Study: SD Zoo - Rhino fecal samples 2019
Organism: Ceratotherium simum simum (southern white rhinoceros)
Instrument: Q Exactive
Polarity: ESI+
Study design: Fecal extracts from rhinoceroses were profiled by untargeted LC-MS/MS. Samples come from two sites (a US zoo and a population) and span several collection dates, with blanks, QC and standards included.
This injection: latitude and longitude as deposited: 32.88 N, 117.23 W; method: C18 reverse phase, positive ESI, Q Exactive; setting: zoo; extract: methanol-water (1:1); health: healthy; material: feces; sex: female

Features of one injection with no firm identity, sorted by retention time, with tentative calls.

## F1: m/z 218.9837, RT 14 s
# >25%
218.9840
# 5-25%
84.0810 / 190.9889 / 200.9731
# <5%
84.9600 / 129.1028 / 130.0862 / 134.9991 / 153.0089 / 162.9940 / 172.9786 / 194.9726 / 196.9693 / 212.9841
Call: Tentative composition C7H4N2NaO3S+. The call may need more than this one scan.
Assigned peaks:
- 134.9991: C4H4N2NaS+ loss of C3O3
- 162.9940: C5H4N2NaOS+ loss of C2O2
- 190.9889: C6H4N2NaO2S+ loss of CO
- 218.9840: precursor

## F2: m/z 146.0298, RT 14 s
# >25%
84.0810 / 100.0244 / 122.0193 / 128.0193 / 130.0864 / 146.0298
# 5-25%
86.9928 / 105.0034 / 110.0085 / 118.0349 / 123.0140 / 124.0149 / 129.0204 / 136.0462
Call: Likely magnesium adduct ion: MgC3H8NO4+.

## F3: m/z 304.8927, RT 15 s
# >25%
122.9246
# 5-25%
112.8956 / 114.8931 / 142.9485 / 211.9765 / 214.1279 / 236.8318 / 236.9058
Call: Reads as inorganic or metal-containing ion.
